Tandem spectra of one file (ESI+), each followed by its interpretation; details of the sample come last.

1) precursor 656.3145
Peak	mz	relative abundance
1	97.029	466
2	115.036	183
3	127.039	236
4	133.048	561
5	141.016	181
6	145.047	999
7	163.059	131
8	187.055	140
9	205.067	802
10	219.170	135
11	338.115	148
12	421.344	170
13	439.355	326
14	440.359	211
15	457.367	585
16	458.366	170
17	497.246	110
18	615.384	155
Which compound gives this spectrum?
No confident match or formula. Observed at 238 s.

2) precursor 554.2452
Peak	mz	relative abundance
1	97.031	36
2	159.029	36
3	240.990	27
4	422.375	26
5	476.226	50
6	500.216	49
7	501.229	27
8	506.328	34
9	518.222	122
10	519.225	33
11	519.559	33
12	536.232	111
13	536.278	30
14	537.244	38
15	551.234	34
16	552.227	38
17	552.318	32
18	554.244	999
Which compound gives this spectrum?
Neutral losses: 3 H2O to 500.216. Observed at 241 s.

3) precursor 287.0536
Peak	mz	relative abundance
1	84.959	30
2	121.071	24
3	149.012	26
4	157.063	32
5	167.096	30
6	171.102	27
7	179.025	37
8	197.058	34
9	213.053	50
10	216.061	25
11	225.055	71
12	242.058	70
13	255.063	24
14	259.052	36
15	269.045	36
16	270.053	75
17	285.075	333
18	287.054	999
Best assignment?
The ion is C15H11O6+. Observed at 242 s.

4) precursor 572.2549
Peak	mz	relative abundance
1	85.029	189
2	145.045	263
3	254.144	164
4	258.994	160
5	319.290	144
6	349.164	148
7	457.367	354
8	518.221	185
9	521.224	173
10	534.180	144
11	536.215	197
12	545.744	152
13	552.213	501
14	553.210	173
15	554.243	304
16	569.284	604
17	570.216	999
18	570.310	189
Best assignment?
Low-mass fragments fit 85.029 C4H5O2+. Observed at 251 s.

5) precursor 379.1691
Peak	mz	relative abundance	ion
1	117.069	126
2	135.112	155	C5H15N2O2+
3	158.119	134
4	159.112	147	C7H15N2O2+
5	161.035	134	C8H5N2O2+
6	188.107	193	C12H14NO+
7	202.120	999
8	207.055	147	C13H7N2O+
9	216.137	508	C14H18NO+
10	217.143	361	C11H21O4+
11	264.140	134	C15H22NOS+
12	286.002	151
13	309.081	126
14	321.229	126
15	337.193	235
16	345.140	160	C19H23NO3S+•
17	346.136	239	C18H22N2O3S+•
18	377.272	130
Which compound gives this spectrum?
Best ion formula, uncertain: C19H27N2O4S+. This scan alone may not settle the call. (p = 0.72). Observed at 272 s.

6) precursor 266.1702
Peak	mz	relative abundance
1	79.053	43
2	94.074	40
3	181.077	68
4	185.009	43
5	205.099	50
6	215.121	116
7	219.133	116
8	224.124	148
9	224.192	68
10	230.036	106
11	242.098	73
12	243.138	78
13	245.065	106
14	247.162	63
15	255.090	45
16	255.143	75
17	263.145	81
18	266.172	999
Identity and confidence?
The ion is C13H25NNaO3+. Another ion of the same compound would help confirm this. Observed at 286 s.

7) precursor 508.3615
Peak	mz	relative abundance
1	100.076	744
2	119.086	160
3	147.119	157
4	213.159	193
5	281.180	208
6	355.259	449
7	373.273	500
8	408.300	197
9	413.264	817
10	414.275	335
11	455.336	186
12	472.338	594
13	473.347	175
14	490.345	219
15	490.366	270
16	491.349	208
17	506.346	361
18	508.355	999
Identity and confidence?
Low-mass fragments fit 119.086 C9H11+, 100.076 C5H10NO+. Observed at 298 s.

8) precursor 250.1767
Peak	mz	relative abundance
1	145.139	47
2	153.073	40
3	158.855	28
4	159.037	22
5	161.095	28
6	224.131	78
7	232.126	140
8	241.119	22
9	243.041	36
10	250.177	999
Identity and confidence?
The ion is C13H25NNaO2+. Another ion of the same compound would help confirm this. Observed at 319 s.

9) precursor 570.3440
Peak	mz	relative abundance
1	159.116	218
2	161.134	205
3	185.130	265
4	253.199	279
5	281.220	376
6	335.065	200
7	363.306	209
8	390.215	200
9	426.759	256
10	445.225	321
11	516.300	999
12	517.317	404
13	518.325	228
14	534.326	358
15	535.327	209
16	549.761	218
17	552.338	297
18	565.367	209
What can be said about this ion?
Neutral losses: 2 H2O to 534.326. Low-mass fragments fit 159.116 C12H15+. Observed at 340 s.

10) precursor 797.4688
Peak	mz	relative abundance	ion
1	141.016	440
2	159.028	219	C6H7O5+
3	161.132	156	C12H17+
4	163.059	320	C6H11O5+
5	163.145	137
6	189.160	164
7	191.177	127
8	203.180	196	C15H23+
9	205.159	131	C14H21O+
10	219.175	119	C15H23O+
11	221.189	121	C15H25O+
12	247.206	135	C17H27O+
13	423.361	813	C30H47O+
14	424.368	217	C30H48O+•
15	441.374	999	C30H49O2+
16	442.371	197
17	599.384	198
18	797.469	636	precursor
Best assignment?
Tentatively Soyasaponin III, CC1(C)CC(O)C2(C)CCC3(C)C(=CCC4C5(C)CCC(OC6OC(C(=O)O)C(O)C(O)C6OC6OC(CO)C(O)C(O)C6O)C(C)(CO)C5CCC43C)C2C1 or a related isomer (C42H68O14, [M+H]+). Likely class: Prenol lipids. (p = 0.66). Observed at 361 s.
Possible structures for C42H68O14 [M+H]+ (probability): Soyasaponin III, CC1(C)CC(O)C2(C)CCC3(C)C(=CCC4C5(C)CCC(OC6OC(C(=O)O)C(O)C(O)C6OC6OC(CO)C(O)C(O)C6O)C(C)(CO)C5CCC43C)C2C1 0.66; CC1(C)CC2C3=CCC4C5(C)CCC(OC6OC(C(=O)O)C(O)C(O)C6OC6OC(CO)C(O)C(O)C6O)C(C)(CO)C5CCC4(C)C3(C)CCC2(C)CC1O 0.07; none of these 0.27

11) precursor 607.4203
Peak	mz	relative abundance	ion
1	133.051	146
2	149.133	115	C11H17+
3	159.118	90	C12H15+
4	161.133	97	C12H17+
5	176.150	87
6	177.158	95
7	189.161	82
8	203.180	117	C15H23+
9	229.193	99	C17H25+
10	233.190	110	C16H25O+
11	283.238	89
12	381.316	110	C27H41O+
13	421.319	107
14	421.353	133	C23H49O6+
15	439.358	853	C30H47O2+
16	440.359	171
17	457.366	999	C30H49O3+
18	458.366	179
Identity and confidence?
Likely formula C35H58O8 ([M+H]+, ion C35H59O8+). (p = 0.88). Observed at 362 s.

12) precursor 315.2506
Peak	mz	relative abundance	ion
1	81.070	221	C6H9+
2	83.086	276	C6H11+
3	95.086	203	C7H11+
4	97.095	150
5	121.100	117	C9H13+
6	123.081	140	C8H11O+
7	123.118	170	C9H15+
8	137.132	119	C10H17+
9	237.185	152	C15H25O2+ (loss of C3H10O2)
10	261.221	241	C18H29O+ (loss of 3 H2O)
11	262.225	117
12	263.236	269
13	279.231	999	C18H31O2+ (loss of 2 H2O)
14	281.256	134
15	297.240	446	C18H33O3+ (loss of H2O)
16	298.273	370
17	299.256	347
18	299.281	122
Annotation?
Likely formula C18H34O4 ([M+H]+, ion C18H35O4+). (p = 0.78). Observed at 380 s.

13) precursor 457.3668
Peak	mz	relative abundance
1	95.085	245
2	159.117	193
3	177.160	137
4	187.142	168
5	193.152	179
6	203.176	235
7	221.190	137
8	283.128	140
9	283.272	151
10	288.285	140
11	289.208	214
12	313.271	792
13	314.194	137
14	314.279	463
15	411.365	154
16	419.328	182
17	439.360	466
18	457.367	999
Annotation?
The ion is C30H49O3+. Observed at 440 s.

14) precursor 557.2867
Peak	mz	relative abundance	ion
1	83.087	88
2	95.087	52
3	155.011	121	C3H8O5P+
4	199.145	57
5	267.212	54	C20H27+
6	293.225	48
7	314.279	51
8	355.281	60
9	385.273	999
10	386.236	65
11	386.268	211
12	408.405	52
13	417.247	55
14	456.192	51
15	467.193	58
16	474.198	65
17	506.704	57
18	555.383	65
Annotation?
Tentatively the lipid LPG 22:6 (C28H45O9P, [M+H]+). (p = 0.58). Observed at 450 s.

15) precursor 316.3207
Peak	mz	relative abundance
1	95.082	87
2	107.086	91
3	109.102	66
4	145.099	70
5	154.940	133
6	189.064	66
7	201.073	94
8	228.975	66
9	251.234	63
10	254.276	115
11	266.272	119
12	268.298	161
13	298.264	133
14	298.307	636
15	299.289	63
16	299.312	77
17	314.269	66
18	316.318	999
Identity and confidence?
Low-mass fragments fit 109.102 C8H13+, 107.086 C8H11+. Observed at 452 s.

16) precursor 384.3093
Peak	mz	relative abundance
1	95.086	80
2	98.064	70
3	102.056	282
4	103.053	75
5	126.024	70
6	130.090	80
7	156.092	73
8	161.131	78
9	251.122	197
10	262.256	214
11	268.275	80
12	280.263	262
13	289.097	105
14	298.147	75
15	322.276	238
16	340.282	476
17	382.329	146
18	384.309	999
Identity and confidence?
Best ion formula, uncertain: C22H42NO4+. Observed at 457 s.

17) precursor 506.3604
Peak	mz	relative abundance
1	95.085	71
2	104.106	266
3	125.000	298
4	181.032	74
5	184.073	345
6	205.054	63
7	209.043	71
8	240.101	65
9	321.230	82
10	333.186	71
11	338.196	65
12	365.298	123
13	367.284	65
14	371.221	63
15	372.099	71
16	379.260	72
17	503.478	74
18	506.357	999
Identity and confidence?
Tentatively the lipid LPC O-18:2 (C26H52NO6P, [M+H]+). Observed at 486 s.

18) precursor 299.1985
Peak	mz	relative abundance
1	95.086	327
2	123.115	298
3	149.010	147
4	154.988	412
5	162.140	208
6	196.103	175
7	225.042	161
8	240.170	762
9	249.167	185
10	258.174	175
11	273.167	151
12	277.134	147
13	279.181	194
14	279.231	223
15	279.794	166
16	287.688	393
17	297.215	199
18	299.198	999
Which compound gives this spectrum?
Low-mass fragments fit 95.086 C7H11+. Observed at 518 s.

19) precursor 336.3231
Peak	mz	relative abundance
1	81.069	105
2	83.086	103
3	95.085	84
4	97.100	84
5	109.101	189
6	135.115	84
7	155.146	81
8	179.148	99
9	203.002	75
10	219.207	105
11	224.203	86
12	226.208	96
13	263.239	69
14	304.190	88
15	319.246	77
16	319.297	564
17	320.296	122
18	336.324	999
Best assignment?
The ion is C22H42NO+. This scan alone may not settle the call. Observed at 540 s.

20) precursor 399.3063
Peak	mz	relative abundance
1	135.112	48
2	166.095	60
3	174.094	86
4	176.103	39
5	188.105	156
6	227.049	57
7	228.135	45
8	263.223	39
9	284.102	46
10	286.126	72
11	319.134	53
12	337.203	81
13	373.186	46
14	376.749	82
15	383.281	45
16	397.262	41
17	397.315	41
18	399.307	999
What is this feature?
Low-mass fragments fit 135.112 C5H15N2O2+. Observed at 552 s.

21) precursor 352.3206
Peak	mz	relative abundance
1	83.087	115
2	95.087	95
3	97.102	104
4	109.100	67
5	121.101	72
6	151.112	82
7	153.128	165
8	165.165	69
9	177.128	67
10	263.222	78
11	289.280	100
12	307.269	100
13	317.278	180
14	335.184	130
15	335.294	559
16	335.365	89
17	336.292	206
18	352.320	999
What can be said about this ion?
Best ion formula, uncertain: C22H42NO2+. This scan alone may not settle the call. Observed at 560 s.

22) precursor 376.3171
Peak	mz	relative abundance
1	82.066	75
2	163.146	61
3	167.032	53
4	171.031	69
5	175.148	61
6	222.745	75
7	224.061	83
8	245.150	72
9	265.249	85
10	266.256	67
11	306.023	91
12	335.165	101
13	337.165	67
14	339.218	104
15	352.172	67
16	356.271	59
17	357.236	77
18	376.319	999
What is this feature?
Best ion formula, uncertain: C24H42NO2+. This scan alone may not settle the call. Observed at 596 s.

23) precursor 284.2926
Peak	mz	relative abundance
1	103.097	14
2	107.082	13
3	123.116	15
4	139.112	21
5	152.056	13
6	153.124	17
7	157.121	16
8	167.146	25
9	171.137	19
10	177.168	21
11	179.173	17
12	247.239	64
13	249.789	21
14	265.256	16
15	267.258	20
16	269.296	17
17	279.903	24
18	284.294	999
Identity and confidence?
Best ion formula, uncertain: C18H38NO+. This scan alone may not settle the call. Observed at 631 s.

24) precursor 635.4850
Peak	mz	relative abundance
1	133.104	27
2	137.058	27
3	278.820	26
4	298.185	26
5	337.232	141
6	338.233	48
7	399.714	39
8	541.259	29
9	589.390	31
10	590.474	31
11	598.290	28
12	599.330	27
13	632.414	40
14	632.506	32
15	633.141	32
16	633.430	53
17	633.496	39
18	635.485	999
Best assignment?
Best ion formula, uncertain: C36H68NaO7+. This scan alone may not settle the call. Observed at 632 s.

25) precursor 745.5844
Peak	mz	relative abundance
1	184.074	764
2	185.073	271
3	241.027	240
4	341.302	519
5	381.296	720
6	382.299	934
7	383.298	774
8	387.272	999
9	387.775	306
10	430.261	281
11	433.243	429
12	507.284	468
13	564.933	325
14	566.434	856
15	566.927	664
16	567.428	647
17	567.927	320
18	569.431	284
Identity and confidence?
Best ion formula, uncertain: C41H82N2O7P+. This scan alone may not settle the call. Observed at 642 s.

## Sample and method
Organism: Mus musculus
Instrument: maXis
Preparation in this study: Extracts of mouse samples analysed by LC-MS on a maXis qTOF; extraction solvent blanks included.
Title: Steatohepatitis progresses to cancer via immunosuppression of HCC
Tags: HCC, NAFLD, NASH
